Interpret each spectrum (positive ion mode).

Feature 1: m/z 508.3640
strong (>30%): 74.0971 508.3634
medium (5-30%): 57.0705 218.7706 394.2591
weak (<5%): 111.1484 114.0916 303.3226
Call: Ranked ion formulas (unconfirmed): C29H50NO6+ 0.70. If right, neutral C29H49NO6, [M+H]+. Assuming C29H50NO6+: main product ions: 394.2591 C22H36NO5+, 114.0916 C6H12NO+, 74.0971 C4H12N+, 57.0705 C4H9+. Eluted at 6.6 min.

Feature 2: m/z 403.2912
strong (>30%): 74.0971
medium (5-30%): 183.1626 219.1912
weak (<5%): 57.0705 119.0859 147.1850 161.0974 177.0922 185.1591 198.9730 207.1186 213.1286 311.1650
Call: Low-mass fragments fit 74.0971 C4H12N+. Ranked ion formulas (unconfirmed): C19H39N4O5+ 0.20. Eluted at 6.6 min.

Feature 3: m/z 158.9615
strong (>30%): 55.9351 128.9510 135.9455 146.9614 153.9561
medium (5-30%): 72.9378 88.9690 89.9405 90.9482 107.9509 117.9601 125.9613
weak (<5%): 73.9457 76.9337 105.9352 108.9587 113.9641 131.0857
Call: Likely inorganic or metal-containing ion. Eluted at 6.7 min.

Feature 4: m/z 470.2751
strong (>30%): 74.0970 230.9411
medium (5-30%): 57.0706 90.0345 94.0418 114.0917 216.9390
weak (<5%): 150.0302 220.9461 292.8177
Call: Low-mass fragments fit 114.0917 C6H12NO+, 90.0345 C6H4N+, 74.0970 C4H12N+, 57.0706 C4H9+. Eluted at 6.7 min.

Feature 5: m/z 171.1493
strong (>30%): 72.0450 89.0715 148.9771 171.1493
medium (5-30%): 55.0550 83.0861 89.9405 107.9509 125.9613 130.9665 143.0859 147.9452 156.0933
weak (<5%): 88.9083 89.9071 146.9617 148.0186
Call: Tentatively 3-Cyclohexyl-1,1-dimethylurea, CN(C)C(=O)NC1CCCCC1 (C9H18N2O, [M+H]+). Eluted at 6.7 min.
Ranked candidates for C9H18N2O [M+H]+: 0.55 3-Cyclohexyl-1,1-dimethylurea, CN(C)C(=O)NC1CCCCC1; 0.45 something else
Peaks: m/z 55.0550 C4H7+ loss of C5H12N2O; m/z 72.0450 C3H6NO+ loss of C6H13N; m/z 83.0861 C6H11+ loss of C3H8N2O; m/z 89.0715 C3H9N2O+ loss of C6H10; m/z 171.1493 C9H19N2O+ (precursor)

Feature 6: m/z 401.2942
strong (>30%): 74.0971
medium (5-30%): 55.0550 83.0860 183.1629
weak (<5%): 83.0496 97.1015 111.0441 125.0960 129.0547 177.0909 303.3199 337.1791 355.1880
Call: Low-mass fragments fit 83.0860 C6H11+, 74.0971 C4H12N+, 55.0550 C4H7+. Eluted at 6.8 min.

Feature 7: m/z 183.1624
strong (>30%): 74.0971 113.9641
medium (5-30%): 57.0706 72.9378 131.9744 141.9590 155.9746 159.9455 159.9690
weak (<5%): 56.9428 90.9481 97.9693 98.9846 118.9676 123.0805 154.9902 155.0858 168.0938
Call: Low-mass fragments fit 74.0971 C4H12N+. Eluted at 6.8 min.

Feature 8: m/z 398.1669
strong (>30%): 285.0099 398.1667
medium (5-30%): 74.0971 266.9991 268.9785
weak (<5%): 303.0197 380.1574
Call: Likely siloxane background ion. Eluted at 6.8 min.

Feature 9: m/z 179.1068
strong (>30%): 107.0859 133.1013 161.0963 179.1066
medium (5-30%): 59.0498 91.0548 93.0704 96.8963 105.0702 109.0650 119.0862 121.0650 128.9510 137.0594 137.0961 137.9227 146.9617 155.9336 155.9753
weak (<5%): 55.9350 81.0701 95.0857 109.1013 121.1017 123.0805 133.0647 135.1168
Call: Likely formula C11H14O2 ([M+H]+, ion C11H15O2+). Eluted at 6.8 min.
Peaks: m/z 59.0498 C3H7O+ loss of C8H8O; m/z 81.0701 C6H9+ loss of C5H6O2; m/z 91.0548 C7H7+ loss of C4H8O2; m/z 93.0704 C7H9+ loss of C4H6O2; m/z 105.0702 C8H9+ loss of C3H6O2; m/z 107.0859 C8H11+ loss of C3H4O2; m/z 109.0650 C7H9O+ loss of C4H6O; m/z 109.1013 C8H13+ loss of C3H2O2; m/z 119.0862 C9H11+ loss of C2H4O2; m/z 121.0650 C8H9O+ loss of C3H6O; m/z 121.1017 C9H13+ loss of C2H2O2; m/z 123.0805 C8H11O+ loss of C3H4O; m/z 133.0647 C9H9O+ loss of C2H6O; m/z 133.1013 C10H13+ loss of CH2O2; m/z 137.0594 C8H9O2+ loss of C3H6; m/z 137.0961 C9H13O+ loss of C2H2O; m/z 161.0963 C11H13O+ loss of H2O; m/z 179.1066 C11H15O2+ (precursor)

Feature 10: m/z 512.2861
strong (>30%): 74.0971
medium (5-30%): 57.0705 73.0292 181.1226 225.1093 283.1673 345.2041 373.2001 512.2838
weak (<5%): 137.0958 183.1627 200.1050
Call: Best ion formula, uncertain: C26H42NO9+. This ion alone may not settle the call. Eluted at 6.9 min.
Peaks: m/z 57.0705 C4H9+; m/z 73.0292 C3H5O2+; m/z 74.0971 C4H12N+; m/z 181.1226 C11H17O2+; m/z 512.2838 C26H42NO9+ (precursor)

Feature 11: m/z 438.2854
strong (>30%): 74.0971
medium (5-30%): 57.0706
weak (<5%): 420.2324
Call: Best ion formula, uncertain: C24H40NO6+. Eluted at 6.9 min.
Peaks: m/z 57.0706 C4H9+; m/z 74.0971 C4H12N+

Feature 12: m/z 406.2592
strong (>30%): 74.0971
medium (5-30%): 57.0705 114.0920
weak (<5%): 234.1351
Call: Best ion formula, uncertain: C23H36NO5+. Eluted at 6.9 min.
Peaks: m/z 57.0705 C4H9+; m/z 74.0971 C4H12N+; m/z 114.0920 C6H12NO+

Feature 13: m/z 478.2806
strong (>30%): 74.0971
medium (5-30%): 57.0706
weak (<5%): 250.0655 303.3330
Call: Best ion formula, uncertain: C26H40NO7+. This scan alone may not settle the call. Eluted at 6.9 min.
Peaks: m/z 57.0706 C4H9+; m/z 74.0971 C4H12N+

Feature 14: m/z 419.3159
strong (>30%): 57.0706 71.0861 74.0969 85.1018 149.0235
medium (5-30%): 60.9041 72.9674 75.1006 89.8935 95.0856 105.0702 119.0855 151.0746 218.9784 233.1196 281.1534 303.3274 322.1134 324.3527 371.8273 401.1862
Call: Likely formula C26H42O4 ([M+H]+, ion C26H43O4+). This scan alone may not settle the call. Eluted at 6.9 min.
Ranked candidates for C26H42O4 [M+H]+: 0.30 Diisononyl phthalate, CC(C)CCCCCCOC(=O)c1ccccc1C(=O)OCCCCCCC(C)C; 0.14 Maxacalcitol, C=C1C(=CC=C2CCCC3(C)C2CCC3C(C)OCCC(C)(C)O)CC(O)CC1O; 0.09 Bis(3,5,5-trimethylhexyl) phthalate, CC(CCOC(=O)c1ccccc1C(=O)OCCC(C)CC(C)(C)C)CC(C)(C)C; 0.06 Dinonyl phthalate, CCCCCCCCCOC(=O)c1ccccc1C(=O)OCCCCCCCCC; 0.04 Octyl decyl phthalate, CCCCCCCCCCOC(=O)c1ccccc1C(=O)OCCCCCCCC; 0.37 something else
Peaks: m/z 57.0706 C4H9+; m/z 71.0861 C5H11+; m/z 85.1018 C6H13+; m/z 95.0856 C7H11+; m/z 105.0702 C8H9+; m/z 119.0855 C9H11+; m/z 149.0235 C8H5O3+

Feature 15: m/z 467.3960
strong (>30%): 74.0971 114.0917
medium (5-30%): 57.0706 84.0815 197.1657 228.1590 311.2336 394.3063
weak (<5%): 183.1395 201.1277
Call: Ranked ion formulas (unconfirmed): C26H51N4O3+ 0.72. If right, neutral C26H50N4O3, [M+H]+. Assuming C26H51N4O3+: peaks explained: 311.2336 C17H31N2O3+, 201.1277 C14H17O+, 197.1657 C11H21N2O+, 183.1395 C11H19O2+, 114.0917 C6H12NO+, 84.0815 C5H10N+, 74.0971 C4H12N+, 57.0706 C4H9+. Eluted at 6.9 min.

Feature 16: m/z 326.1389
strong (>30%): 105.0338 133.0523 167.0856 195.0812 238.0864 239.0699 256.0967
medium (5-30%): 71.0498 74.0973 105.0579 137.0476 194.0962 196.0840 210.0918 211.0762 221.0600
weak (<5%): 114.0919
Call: Likely formula C19H19NO4 ([M+H]+, ion C19H20NO4+). Eluted at 7.0 min.
Peaks: m/z 71.0498 C4H7O+; m/z 74.0973 C4H12N+; m/z 105.0338 C7H5O+; m/z 114.0919 C6H12NO+; m/z 133.0523 C8H7NO+•; m/z 137.0476 C7H7NO2+•; m/z 167.0856 C13H11+ loss of C6H9NO4; m/z 194.0962 C14H12N+ loss of C5H8O4; m/z 195.0812 C14H11O+ loss of C5H9NO3; m/z 210.0918 C14H12NO+ loss of C5H8O3; m/z 211.0762 C14H11O2+ loss of C5H9NO2; m/z 221.0600 C15H9O2+ loss of C4H11NO2; m/z 238.0864 C15H12NO2+ loss of C4H8O2

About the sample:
Source given for the study: environmental samples
Acquired on: Q Exactive HF
Preparation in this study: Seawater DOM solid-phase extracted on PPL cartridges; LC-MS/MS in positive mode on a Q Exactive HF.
This injection: extract: PPL solid-phase extraction; material: seawater dissolved organic matter; method: LC-MS/MS positive mode, Q Exactive HF; setting: incubation experiment E2
Project: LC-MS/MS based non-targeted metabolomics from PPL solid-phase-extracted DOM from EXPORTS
